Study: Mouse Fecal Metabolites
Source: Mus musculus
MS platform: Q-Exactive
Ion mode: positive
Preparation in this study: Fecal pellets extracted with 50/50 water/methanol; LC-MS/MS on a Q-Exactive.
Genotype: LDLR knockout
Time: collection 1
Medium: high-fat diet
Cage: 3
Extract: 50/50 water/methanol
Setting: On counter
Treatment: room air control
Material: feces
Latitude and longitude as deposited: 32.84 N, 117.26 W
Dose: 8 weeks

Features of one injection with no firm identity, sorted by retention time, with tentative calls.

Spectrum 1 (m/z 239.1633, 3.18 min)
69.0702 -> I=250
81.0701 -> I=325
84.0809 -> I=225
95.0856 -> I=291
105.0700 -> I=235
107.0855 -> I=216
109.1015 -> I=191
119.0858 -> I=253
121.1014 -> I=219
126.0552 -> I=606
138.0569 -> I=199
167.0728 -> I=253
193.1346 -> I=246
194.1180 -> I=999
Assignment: Low-mass fragments fit 119.0858 C9H11+, 109.1015 C8H13+, 107.0855 C8H11+, 105.0700 C8H9+, 95.0856 C7H11+, 81.0701 C6H9+, 69.0702 C5H9+.

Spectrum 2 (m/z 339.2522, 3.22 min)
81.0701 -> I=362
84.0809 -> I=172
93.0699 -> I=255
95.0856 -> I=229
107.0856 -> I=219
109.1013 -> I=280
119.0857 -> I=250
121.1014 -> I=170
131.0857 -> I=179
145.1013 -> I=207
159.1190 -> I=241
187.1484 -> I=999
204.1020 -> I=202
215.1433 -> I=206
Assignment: Low-mass fragments fit 131.0857 C10H11+, 119.0857 C9H11+, 109.1013 C8H13+, 107.0856 C8H11+, 95.0856 C7H11+, 93.0699 C7H9+, 84.0809 C5H10N+, 81.0701 C6H9+. Often a marker: 84.0809 (lysine or pipecolate immonium); isomers are possible.

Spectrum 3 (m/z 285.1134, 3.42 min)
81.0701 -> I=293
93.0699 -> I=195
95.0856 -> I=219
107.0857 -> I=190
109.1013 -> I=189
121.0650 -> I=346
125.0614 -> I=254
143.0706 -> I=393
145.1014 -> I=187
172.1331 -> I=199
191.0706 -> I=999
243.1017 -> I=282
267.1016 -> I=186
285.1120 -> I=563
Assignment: Losses from the precursor: C2H2O to 243.1017. Low-mass fragments fit 145.1014 C11H13+, 109.1013 C8H13+, 107.0857 C8H11+, 95.0856 C7H11+, 93.0699 C7H9+, 81.0701 C6H9+.

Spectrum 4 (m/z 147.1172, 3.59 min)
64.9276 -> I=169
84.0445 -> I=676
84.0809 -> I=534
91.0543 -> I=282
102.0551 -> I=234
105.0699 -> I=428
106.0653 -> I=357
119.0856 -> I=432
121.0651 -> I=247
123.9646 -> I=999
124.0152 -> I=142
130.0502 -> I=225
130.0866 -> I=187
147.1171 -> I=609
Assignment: Losses from the precursor: C2H4 to 119.0856, C3H6 to 105.0699, C4H8 to 91.0543. Low-mass fragments fit 119.0856 C9H11+, 105.0699 C8H9+, 91.0543 C7H7+. Often a marker: 91.0543 (benzyl or tropylium); isomers are possible.

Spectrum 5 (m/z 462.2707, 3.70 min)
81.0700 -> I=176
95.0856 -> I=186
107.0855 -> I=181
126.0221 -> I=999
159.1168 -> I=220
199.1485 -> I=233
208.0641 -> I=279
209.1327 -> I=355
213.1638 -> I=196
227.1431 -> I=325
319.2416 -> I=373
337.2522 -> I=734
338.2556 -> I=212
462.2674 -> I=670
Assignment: Best ion formula, uncertain: C26H40NO4S+.
Peaks:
  462.2674 = precursor
  337.2522 = C24H33O+
  319.2416 = C24H31+
  227.1431 = C16H19O+
  213.1638 = C16H21+
  209.1327 = C16H17+
  208.0641 = C7H14NO4S+
  199.1485 = C15H19+
  159.1168 = C12H15+
  126.0221 = C2H8NO3S+
  107.0855 = C8H11+
  95.0856 = C7H11+
  81.0700 = C6H9+

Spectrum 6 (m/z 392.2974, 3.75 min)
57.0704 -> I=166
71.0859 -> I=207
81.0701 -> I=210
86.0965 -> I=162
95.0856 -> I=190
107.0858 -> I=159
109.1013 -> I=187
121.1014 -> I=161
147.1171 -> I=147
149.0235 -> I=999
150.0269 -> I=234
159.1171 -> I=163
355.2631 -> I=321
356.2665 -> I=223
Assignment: Low-mass fragments fit 159.1171 C12H15+, 147.1171 C11H15+, 109.1013 C8H13+, 107.0858 C8H11+, 95.0856 C7H11+, 86.0965 C5H12N+, 81.0701 C6H9+, 71.0859 C5H11+, 57.0704 C4H9+. Often a marker: 86.0965 (leucine or isoleucine immonium); isomers are possible.

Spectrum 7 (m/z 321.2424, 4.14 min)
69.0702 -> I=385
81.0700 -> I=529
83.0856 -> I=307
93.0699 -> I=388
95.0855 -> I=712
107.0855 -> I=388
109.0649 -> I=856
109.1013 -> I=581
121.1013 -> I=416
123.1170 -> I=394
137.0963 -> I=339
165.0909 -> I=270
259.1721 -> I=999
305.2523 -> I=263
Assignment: The ion is C20H33O3+.
Structure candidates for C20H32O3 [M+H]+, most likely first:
  6% CC1=CC(=O)CC2C1(C)CCC(C)C2(C)CCC(C)CC(=O)O
  3% 6-Oxocativic acid, CC1=CC(=O)C2C(C)(C)CCCC2(C)C1CCC(C)CC(=O)O
  3% CC(C)(O)C1=CC23CCC4C(C)(C)CCCC4(C)C2CC1OO3
  88% something else
Peaks:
  165.0909 = C10H13O2+
  137.0963 = C9H13O+
  123.1170 = C9H15+
  109.1013 = C8H13+
  109.0649 = C7H9O+
  107.0855 = C8H11+
  95.0855 = C7H11+
  93.0699 = C7H9+
  83.0856 = C6H11+
  81.0700 = C6H9+
  69.0702 = C5H9+

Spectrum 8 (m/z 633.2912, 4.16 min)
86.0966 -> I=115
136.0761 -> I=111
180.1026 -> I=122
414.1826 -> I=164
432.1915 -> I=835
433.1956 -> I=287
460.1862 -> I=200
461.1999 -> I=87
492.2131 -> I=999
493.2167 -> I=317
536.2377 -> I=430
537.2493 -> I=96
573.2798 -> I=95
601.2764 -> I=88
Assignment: Low-mass fragments fit 86.0966 C5H12N+.

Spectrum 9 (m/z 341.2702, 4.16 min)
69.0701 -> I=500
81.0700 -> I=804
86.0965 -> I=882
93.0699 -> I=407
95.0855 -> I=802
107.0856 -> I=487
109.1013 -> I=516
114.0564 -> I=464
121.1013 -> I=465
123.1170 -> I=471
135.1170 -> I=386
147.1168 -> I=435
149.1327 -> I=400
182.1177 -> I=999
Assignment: Low-mass fragments fit 149.1327 C11H17+, 135.1170 C10H15+, 123.1170 C9H15+, 109.1013 C8H13+, 107.0856 C8H11+, 95.0855 C7H11+, 93.0699 C7H9+, 86.0965 C5H12N+, 81.0700 C6H9+, 69.0701 C5H9+. Often a marker: 86.0965 (leucine or isoleucine immonium); isomers are possible.

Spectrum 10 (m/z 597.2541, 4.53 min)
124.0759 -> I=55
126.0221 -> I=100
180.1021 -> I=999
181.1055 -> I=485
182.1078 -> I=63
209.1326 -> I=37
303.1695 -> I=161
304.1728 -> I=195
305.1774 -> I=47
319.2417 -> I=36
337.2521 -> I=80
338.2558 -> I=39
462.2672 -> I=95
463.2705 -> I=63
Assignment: [M+H]+ of C26H45NO10S2; a weak lead is 3-Sulfocholyltaurine, CC(CCC(=O)NCCS(=O)(=O)O)C1CCC2C3C(O)CC4CC(OS(=O)(=O)O)CCC4(C)C3CC(O)C12C or something close to it. The selected precursor is its M+1 isotope peak.

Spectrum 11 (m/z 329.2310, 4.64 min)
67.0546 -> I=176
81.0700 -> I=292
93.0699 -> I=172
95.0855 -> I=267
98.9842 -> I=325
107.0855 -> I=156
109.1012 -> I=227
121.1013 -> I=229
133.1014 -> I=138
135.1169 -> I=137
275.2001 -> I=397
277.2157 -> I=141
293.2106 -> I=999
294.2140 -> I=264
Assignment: C18H33O5+; most likely C18H32O5 as [M+H]+. No structure assigned.
Peaks:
  293.2106 = C18H29O3+ (2 H2O lost)
  275.2001 = C18H27O2+ (3 H2O lost)
  135.1169 = C10H15+
  133.1014 = C10H13+
  109.1012 = C8H13+
  107.0855 = C8H11+
  95.0855 = C7H11+
  93.0699 = C7H9+
  81.0700 = C6H9+
  67.0546 = C5H7+

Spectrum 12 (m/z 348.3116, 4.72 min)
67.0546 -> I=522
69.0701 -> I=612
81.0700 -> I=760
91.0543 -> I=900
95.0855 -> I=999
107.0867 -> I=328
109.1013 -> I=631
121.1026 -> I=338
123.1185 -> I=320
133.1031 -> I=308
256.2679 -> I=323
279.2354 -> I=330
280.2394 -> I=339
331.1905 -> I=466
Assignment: Low-mass fragments fit 109.1013 C8H13+, 107.0867 C8H11+, 95.0855 C7H11+, 91.0543 C7H7+, 81.0700 C6H9+, 69.0701 C5H9+, 67.0546 C5H7+. Often a marker: 91.0543 (benzyl or tropylium); isomers are possible. Tentative formulas, best first: C19H42NO4+, score 0.34.

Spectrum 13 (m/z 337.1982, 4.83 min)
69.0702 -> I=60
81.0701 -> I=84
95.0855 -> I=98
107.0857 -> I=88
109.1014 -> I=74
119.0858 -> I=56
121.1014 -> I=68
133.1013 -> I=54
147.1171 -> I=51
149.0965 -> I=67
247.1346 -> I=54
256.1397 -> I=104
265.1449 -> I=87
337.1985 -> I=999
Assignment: C17H30NaO5+; most likely C17H30O5 as [M+Na]+. No structure assigned. Another ion of the same compound would help confirm this.
Peaks:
  337.1985 = precursor
  149.0965 = C10H13O+
  147.1171 = C11H15+
  133.1013 = C10H13+
  119.0858 = C9H11+
  109.1014 = C8H13+
  107.0857 = C8H11+
  95.0855 = C7H11+
  81.0701 = C6H9+
  69.0702 = C5H9+

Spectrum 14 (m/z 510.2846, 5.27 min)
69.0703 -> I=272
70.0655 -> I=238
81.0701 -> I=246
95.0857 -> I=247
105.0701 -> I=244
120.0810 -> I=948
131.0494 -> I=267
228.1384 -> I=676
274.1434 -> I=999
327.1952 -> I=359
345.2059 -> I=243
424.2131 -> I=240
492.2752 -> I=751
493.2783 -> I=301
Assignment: Losses from the precursor: H2O to 492.2752. Tentative formulas, best first: C30H40NO6+, score 0.60; C23H45NO9P+, score 0.34. Under C30H40NO6+: peaks explained: 492.2752 C30H38NO5+, 424.2131 C25H30NO5+, 345.2059 C21H29O4+, 327.1952 C21H27O3+, 274.1434 C16H20NO3+, 228.1384 C15H18NO+, 131.0494 C9H7O+, 120.0810 C8H10N+, 105.0701 C8H9+, 95.0857 C7H11+, 81.0701 C6H9+, 70.0655 C4H8N+, 69.0703 C5H9+.

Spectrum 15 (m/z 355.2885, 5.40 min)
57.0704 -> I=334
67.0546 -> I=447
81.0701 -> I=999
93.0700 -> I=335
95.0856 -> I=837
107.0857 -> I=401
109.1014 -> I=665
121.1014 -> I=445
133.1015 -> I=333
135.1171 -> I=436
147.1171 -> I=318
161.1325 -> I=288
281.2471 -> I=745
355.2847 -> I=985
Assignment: Low-mass fragments fit 147.1171 C11H15+, 135.1171 C10H15+, 133.1015 C10H13+, 109.1014 C8H13+, 107.0857 C8H11+, 95.0856 C7H11+, 93.0700 C7H9+, 81.0701 C6H9+, 67.0546 C5H7+, 57.0704 C4H9+.

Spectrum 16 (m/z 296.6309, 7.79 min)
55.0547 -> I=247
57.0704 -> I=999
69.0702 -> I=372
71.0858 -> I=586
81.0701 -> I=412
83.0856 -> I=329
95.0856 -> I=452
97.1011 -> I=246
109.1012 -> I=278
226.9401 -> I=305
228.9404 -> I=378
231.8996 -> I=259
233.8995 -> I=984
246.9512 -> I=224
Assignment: Low-mass fragments fit 95.0856 C7H11+, 83.0856 C6H11+, 81.0701 C6H9+, 71.0858 C5H11+, 69.0702 C5H9+, 57.0704 C4H9+, 55.0547 C4H7+.

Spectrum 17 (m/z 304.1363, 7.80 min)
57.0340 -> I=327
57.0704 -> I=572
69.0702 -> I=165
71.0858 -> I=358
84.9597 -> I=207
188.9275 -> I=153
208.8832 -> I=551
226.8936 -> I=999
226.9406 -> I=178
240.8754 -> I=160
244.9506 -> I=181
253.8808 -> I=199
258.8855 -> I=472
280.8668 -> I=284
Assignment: Low-mass fragments fit 71.0858 C5H11+, 69.0702 C5H9+, 57.0704 C4H9+, 57.0340 C3H5O+.
